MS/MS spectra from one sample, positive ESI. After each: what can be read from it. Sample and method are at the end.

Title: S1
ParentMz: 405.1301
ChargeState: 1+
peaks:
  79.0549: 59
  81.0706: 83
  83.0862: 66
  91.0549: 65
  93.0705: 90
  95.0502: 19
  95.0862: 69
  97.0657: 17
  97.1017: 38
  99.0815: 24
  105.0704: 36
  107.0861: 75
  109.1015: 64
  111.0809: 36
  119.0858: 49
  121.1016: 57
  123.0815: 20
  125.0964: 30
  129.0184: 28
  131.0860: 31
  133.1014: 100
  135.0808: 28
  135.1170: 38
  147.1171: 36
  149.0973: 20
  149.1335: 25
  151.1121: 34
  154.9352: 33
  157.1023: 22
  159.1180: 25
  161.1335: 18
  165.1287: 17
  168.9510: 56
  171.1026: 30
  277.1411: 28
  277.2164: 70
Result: Small ions: 171.1026 C9H15O3+, 165.1287 C11H17O+, 161.1335 C12H17+, 159.1180 C12H15+, 157.1023 C12H13+, 149.1335 C11H17+, 149.0973 C10H13O+, 147.1171 C11H15+, 135.1170 C10H15+, 135.0808 C9H11O+, 133.1014 C10H13+, 131.0860 C10H11+, 125.0964 C8H13O+, 123.0815 C8H11O+, 121.1016 C9H13+, 119.0858 C9H11+, 111.0809 C7H11O+, 109.1015 C8H13+, 107.0861 C8H11+, 105.0704 C8H9+, 99.0815 C6H11O+, 97.1017 C7H13+, 97.0657 C6H9O+, 95.0862 C7H11+, 95.0502 C6H7O+, 93.0705 C7H9+, 91.0549 C7H7+, 83.0862 C6H11+, 81.0706 C6H9+, 79.0549 C6H7+. Possible markers: 91.0549 (benzyl or tropylium). No formula scored well. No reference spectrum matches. It comes off at 321 s.

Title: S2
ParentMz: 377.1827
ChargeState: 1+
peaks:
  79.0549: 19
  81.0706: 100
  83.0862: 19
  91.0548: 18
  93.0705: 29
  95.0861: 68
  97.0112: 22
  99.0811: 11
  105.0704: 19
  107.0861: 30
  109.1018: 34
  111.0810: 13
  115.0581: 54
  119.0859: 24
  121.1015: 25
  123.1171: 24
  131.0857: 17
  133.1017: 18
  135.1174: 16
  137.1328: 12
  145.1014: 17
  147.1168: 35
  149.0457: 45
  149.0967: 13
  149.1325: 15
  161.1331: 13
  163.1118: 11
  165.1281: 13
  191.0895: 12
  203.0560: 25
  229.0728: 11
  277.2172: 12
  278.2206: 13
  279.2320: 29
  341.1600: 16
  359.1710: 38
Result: Small ions: 165.1281 C11H17O+, 161.1331 C12H17+, 149.1325 C11H17+, 149.0967 C10H13O+, 147.1168 C11H15+, 145.1014 C11H13+, 137.1328 C10H17+, 135.1174 C10H15+, 133.1017 C10H13+, 131.0857 C10H11+, 123.1171 C9H15+, 121.1015 C9H13+, 119.0859 C9H11+, 111.0810 C7H11O+, 109.1018 C8H13+, 107.0861 C8H11+, 105.0704 C8H9+, 99.0811 C6H11O+, 95.0861 C7H11+, 93.0705 C7H9+, 91.0548 C7H7+, 83.0862 C6H11+, 81.0706 C6H9+, 79.0549 C6H7+. Possible markers: 91.0548 (benzyl or tropylium). Candidate ion formulas, none certain: C18H33O4S2+ (100% of fragment height). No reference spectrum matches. It comes off at 333 s.

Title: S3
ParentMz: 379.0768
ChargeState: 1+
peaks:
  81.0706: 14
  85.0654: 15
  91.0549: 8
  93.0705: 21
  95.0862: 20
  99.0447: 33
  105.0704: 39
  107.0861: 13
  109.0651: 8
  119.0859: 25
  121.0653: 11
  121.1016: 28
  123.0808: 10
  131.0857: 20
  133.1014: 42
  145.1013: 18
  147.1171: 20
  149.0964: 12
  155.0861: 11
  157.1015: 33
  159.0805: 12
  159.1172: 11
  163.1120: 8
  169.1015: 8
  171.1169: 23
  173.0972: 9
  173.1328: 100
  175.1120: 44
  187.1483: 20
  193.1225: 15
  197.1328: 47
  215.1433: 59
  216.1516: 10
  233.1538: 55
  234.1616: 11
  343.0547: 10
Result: Small ions: 173.1328 C13H17+, 171.1169 C13H15+, 169.1015 C13H13+, 159.1172 C12H15+, 157.1015 C12H13+, 155.0861 C12H11+, 147.1171 C11H15+, 145.1013 C11H13+, 133.1014 C10H13+, 131.0857 C10H11+, 123.0808 C8H11O+, 121.1016 C9H13+, 121.0653 C8H9O+, 119.0859 C9H11+, 109.0651 C7H9O+, 107.0861 C8H11+, 105.0704 C8H9+, 99.0447 C5H7O2+, 95.0862 C7H11+, 93.0705 C7H9+, 91.0549 C7H7+, 85.0654 C5H9O+, 81.0706 C6H9+. Candidate ion formulas, none certain: C16H20BrN4O2+ (100% of fragment height). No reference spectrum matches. It comes off at 321 s.

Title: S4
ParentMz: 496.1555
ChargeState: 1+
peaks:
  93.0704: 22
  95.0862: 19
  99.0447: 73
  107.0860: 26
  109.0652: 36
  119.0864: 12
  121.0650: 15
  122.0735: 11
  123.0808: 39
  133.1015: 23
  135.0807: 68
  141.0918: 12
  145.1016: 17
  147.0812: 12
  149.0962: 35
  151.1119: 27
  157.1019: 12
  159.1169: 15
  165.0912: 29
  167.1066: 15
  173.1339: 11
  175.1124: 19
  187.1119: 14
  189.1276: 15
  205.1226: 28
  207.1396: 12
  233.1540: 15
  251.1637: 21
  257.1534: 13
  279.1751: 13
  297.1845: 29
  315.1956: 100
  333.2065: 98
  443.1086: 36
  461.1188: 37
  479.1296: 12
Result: Neutral losses: NH3 to 479.1296, H2O + NH3 to 461.1188. Small ions: 173.1339 C13H17+, 159.1169 C12H15+, 157.1019 C12H13+, 145.1016 C11H13+, 141.0918 C8H13O2+, 133.1015 C10H13+, 123.0808 C8H11O+, 119.0864 C9H11+, 109.0652 C7H9O+, 107.0860 C8H11+, 99.0447 C5H7O2+, 95.0862 C7H11+, 93.0704 C7H9+. Candidate ion formulas, none certain: C17H32NNaO12P+ (100% of fragment height). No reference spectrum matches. It comes off at 333 s.

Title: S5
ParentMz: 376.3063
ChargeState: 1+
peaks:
  79.0552: 4  # C6H7+
  81.0706: 6  # C6H9+
  83.0863: 15  # C6H11+
  89.0604: 27
  93.0705: 16  # C7H9+
  95.0862: 36  # C7H11+
  97.0654: 8  # C6H9O+
  107.0861: 28  # C8H11+
  109.1017: 25  # C8H13+
  119.0860: 7  # C9H11+
  121.1016: 23  # C9H13+
  125.0966: 6  # C8H13O+
  133.0863: 14
  135.1171: 100  # C10H15+
  149.1328: 12  # C11H17+
  151.0968: 49  # C6H15O4+
  153.1275: 19  # C10H17O+
  191.1797: 24  # C14H23+
  209.1907: 7
Result: Ion C20H42NO5+, likely [M+NH4]+ of C20H38O5; structure open. It comes off at 319 s.

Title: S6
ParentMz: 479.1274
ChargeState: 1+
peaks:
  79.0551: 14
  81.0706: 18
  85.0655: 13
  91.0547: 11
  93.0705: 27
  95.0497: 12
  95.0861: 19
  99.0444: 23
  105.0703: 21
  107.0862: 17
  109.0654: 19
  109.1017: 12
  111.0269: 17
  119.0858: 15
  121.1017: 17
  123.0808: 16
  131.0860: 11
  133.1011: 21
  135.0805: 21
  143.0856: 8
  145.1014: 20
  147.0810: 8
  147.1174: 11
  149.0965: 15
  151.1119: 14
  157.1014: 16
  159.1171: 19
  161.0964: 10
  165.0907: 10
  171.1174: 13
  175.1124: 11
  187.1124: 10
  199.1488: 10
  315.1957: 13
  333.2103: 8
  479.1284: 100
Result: Small ions: 171.1174 C13H15+, 159.1171 C12H15+, 157.1014 C12H13+, 149.0965 C10H13O+, 147.1174 C11H15+, 145.1014 C11H13+, 143.0856 C11H11+, 133.1011 C10H13+, 131.0860 C10H11+, 123.0808 C8H11O+, 121.1017 C9H13+, 119.0858 C9H11+, 109.1017 C8H13+, 109.0654 C7H9O+, 107.0862 C8H11+, 105.0703 C8H9+, 99.0444 C5H7O2+, 95.0861 C7H11+, 95.0497 C6H7O+, 93.0705 C7H9+, 91.0547 C7H7+, 85.0655 C5H9O+, 81.0706 C6H9+, 79.0551 C6H7+. Possible markers: 91.0547 (benzyl or tropylium). Candidate ion formulas, none certain: C25H23N2O6S+ (100% of fragment height). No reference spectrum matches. It comes off at 324 s.

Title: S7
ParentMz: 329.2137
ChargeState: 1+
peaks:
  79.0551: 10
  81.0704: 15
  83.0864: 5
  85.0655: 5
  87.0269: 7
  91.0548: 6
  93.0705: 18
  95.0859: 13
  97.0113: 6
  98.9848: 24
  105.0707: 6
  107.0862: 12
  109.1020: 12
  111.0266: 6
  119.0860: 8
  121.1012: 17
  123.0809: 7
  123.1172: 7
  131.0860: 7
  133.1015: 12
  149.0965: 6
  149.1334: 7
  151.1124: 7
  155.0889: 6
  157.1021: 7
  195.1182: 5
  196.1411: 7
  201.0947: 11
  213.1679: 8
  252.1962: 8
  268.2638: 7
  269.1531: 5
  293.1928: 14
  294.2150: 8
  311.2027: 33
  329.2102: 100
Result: Neutral losses: 2 H2O to 293.1928. Small ions: 157.1021 C12H13+, 151.1124 C10H15O+, 149.1334 C11H17+, 123.1172 C9H15+, 123.0809 C8H11O+, 121.1012 C9H13+, 119.0860 C9H11+, 109.1020 C8H13+, 107.0862 C8H11+, 105.0707 C8H9+, 95.0859 C7H11+, 93.0705 C7H9+, 91.0548 C7H7+, 85.0655 C5H9O+, 83.0864 C6H11+, 81.0704 C6H9+, 79.0551 C6H7+. Possible markers: 91.0548 (benzyl or tropylium). No formula scored well. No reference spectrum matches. It comes off at 323 s.

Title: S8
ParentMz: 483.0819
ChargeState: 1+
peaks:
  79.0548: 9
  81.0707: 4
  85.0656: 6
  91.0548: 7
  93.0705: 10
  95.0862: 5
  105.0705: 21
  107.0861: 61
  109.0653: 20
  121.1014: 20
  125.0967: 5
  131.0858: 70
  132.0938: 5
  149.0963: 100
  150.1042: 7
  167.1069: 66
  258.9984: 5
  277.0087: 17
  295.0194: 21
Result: Small ions: 131.0858 C10H11+, 121.1014 C9H13+, 109.0653 C7H9O+, 107.0861 C8H11+, 105.0705 C8H9+, 95.0862 C7H11+, 93.0705 C7H9+, 91.0548 C7H7+, 85.0656 C5H9O+, 79.0548 C6H7+. Candidate ion formulas, none certain: C18H19N4O10S+ (100% of fragment height). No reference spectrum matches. It comes off at 331 s.

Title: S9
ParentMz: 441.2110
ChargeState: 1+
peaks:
  81.0342: 4  # C5H5O+
  81.0706: 6  # C6H9+
  91.0549: 5  # C7H7+
  93.0706: 10  # C7H9+
  95.0501: 5  # C6H7O+
  95.0861: 5  # C7H11+
  105.0707: 6  # C8H9+
  107.0861: 6  # C8H11+
  109.0648: 5  # C7H9O+
  109.1015: 9  # C8H13+
  119.0861: 6  # C9H11+
  121.1011: 5  # C9H13+
  124.8370: 3
  133.1017: 8  # C10H13+
  142.9393: 7
  147.1176: 4  # C11H15+
  151.1116: 4  # C10H15O+
  177.0916: 5  # C11H13O2+
  191.1060: 5  # C10H16NaO2+
  309.1309: 6  # C14H22NaO6+
  381.1882: 27
  441.2102: 100  # precursor
Result: Ion C20H34NaO9+, likely [M+Na]+ of C20H34O9; structure open. A better scan would help confirm this. It comes off at 332 s.

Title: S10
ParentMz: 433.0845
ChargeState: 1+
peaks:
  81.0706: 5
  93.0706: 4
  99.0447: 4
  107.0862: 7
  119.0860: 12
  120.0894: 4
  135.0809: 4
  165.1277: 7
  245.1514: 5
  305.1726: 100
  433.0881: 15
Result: Small ions: 119.0860 C9H11+, 107.0862 C8H11+. No formula scored well. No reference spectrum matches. It comes off at 318 s.

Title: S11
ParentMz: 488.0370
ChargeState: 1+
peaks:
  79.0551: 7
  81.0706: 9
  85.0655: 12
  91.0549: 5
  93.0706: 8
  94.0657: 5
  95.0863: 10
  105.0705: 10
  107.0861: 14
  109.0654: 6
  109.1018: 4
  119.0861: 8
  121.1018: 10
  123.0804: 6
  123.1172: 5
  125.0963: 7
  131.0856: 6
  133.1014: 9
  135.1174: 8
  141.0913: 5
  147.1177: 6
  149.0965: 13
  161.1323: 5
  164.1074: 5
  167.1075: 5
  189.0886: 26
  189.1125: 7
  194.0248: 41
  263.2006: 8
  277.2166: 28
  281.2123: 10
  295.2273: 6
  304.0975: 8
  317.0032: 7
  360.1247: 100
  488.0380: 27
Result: Small ions: 149.0965 C10H13O+, 147.1177 C11H15+, 135.1174 C10H15+, 133.1014 C10H13+, 131.0856 C10H11+, 123.1172 C9H15+, 121.1018 C9H13+, 119.0861 C9H11+, 109.0654 C7H9O+, 107.0861 C8H11+, 105.0705 C8H9+, 95.0863 C7H11+, 93.0706 C7H9+, 85.0655 C5H9O+, 81.0706 C6H9+, 79.0551 C6H7+. No formula scored well. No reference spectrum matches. It comes off at 331 s.

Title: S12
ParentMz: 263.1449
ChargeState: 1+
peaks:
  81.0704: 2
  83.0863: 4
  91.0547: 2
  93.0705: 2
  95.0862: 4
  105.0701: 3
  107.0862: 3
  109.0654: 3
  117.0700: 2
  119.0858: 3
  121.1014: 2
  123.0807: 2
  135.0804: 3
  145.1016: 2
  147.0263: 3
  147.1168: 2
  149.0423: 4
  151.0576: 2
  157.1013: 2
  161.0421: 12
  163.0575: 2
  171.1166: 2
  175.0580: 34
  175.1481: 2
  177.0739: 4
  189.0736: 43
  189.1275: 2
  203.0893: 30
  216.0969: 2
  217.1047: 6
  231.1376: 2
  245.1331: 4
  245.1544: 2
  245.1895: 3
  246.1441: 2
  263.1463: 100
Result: Neutral losses: C2H6O to 217.1047. Small ions: 145.1016 C11H13+, 119.0858 C9H11+, 105.0701 C8H9+, 95.0862 C7H11+, 93.0705 C7H9+, 83.0863 C6H11+, 81.0704 C6H9+. No formula scored well. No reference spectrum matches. It comes off at 328 s.

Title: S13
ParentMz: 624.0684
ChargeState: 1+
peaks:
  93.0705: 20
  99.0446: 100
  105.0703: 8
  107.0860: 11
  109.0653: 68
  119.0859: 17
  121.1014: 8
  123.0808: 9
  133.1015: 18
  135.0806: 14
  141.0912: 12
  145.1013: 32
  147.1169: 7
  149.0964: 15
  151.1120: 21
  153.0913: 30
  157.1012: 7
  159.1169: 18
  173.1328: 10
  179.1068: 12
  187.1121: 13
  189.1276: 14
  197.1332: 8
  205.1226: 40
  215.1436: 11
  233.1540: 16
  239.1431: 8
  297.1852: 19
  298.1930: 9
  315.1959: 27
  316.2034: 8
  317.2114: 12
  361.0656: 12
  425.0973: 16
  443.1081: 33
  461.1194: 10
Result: Candidate ion formulas, none certain: C21H22NO21+ (90% of fragment height). Assuming C21H22NO21+: main product ions: 205.1226 C13H17O2+, 189.1276 C13H17O+, 187.1121 C13H15O+, 179.1068 C11H15O2+, 173.1328 C13H17+, 159.1169 C12H15+, 157.1012 C12H13+, 153.0913 C9H13O2+, 151.1120 C10H15O+, 149.0964 C10H13O+, 147.1169 C11H15+, 145.1013 C11H13+, 141.0912 C8H13O2+, 135.0806 C9H11O+, 133.1015 C10H13+, 123.0808 C8H11O+, 121.1014 C9H13+, 119.0859 C9H11+, 109.0653 C7H9O+, 107.0860 C8H11+, 105.0703 C8H9+, 99.0446 C5H7O2+, 93.0705 C7H9+. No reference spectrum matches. It comes off at 318 s.

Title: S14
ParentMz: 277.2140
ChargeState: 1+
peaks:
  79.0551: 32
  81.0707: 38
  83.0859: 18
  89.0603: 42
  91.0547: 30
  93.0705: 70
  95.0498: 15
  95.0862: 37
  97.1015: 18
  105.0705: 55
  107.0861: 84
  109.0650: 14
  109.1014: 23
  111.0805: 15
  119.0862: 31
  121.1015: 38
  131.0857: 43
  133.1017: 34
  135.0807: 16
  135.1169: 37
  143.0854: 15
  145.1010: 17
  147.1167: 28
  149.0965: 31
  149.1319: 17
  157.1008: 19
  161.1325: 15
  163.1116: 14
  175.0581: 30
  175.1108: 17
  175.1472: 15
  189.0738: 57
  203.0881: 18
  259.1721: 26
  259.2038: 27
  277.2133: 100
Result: Neutral losses: H2O to 259.2038. Small ions: 109.1014 C8H13+, 97.1015 C7H13+, 95.0862 C7H11+, 89.0603 C4H9O2+, 83.0859 C6H11+, 81.0707 C6H9+. Possible markers: 89.0603 (polyethylene glycol unit). No formula scored well. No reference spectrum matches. It comes off at 333 s.

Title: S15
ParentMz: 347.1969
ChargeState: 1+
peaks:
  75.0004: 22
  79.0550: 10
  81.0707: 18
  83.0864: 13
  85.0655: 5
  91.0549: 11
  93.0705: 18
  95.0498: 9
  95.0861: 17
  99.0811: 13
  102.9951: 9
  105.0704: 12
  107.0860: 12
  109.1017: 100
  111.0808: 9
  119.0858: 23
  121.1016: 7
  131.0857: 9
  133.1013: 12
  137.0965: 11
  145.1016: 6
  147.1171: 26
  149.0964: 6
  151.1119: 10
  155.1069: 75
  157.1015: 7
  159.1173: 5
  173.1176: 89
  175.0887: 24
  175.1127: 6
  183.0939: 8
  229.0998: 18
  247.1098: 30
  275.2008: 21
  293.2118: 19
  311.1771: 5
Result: Candidate ion formulas, none certain: C19H27N2O4+ (82% of fragment height). Top candidate: [M+H]+ of C19H26N2O4. Assuming C19H27N2O4+: assigned ions: 311.1771 C19H23N2O2+, 275.2008 C18H27O2+, 247.1098 C13H15N2O3+, 175.1127 C12H15O+, 173.1176 C9H17O3+, 159.1173 C12H15+, 157.1015 C12H13+, 155.1069 C9H15O2+, 151.1119 C10H15O+, 149.0964 C10H13O+, 147.1171 C11H15+, 145.1016 C11H13+, 137.0965 C9H13O+, 133.1013 C10H13+, 131.0857 C10H11+, 121.1016 C9H13+, 119.0858 C9H11+, 111.0808 C7H11O+, 109.1017 C8H13+, 107.0860 C8H11+, 105.0704 C8H9+, 99.0811 C6H11O+, 95.0861 C7H11+, 95.0498 C6H7O+, 93.0705 C7H9+, 91.0549 C7H7+, 85.0655 C5H9O+, 83.0864 C6H11+, 81.0707 C6H9+, 79.0550 C6H7+. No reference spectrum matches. It comes off at 329 s.

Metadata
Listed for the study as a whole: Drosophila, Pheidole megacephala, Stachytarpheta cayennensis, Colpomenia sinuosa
Acquired on: Q Exactive
Latitude and longitude as deposited: 21.64 N, 158.07 W
Method: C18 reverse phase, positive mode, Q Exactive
Material: seawater dissolved organic matter
Extract: methanol (100%)
Data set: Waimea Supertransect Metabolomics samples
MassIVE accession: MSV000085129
